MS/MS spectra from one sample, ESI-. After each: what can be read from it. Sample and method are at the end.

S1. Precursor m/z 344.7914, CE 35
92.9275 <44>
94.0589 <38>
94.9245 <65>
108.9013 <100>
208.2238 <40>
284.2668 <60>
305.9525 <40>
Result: Likely inorganic or metal-containing ion. Estimated probability 0.65. Observed at 21.0 min.

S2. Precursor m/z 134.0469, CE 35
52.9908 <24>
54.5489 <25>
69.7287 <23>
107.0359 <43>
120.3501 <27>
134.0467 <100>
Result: Ion formula C5H4N5-; adduct and structure open. A better scan would help confirm this. Observed at 17.8 min.

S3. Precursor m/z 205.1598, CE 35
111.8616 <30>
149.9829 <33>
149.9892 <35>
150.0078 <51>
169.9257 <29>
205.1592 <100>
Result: Ion formula C14H21O-; adduct and structure open. Possibly formed in the source. Some main peaks are unassigned, so the spectrum may be mixed. Observed at 21.3 min.

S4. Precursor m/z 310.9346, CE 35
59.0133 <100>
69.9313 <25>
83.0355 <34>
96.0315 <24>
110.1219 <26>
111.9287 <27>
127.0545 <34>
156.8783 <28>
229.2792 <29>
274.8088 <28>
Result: No annotation. Observed at 16.0 min.

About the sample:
Species: Vibrio cholerae
Acquired on: Thermo Fusion Orbitrap
Study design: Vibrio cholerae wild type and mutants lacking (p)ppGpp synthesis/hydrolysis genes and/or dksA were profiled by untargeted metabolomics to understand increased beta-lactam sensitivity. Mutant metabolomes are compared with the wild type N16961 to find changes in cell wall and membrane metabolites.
Strain: N16961 background
Material: bacterial cells
Method: hilic neg
Sample: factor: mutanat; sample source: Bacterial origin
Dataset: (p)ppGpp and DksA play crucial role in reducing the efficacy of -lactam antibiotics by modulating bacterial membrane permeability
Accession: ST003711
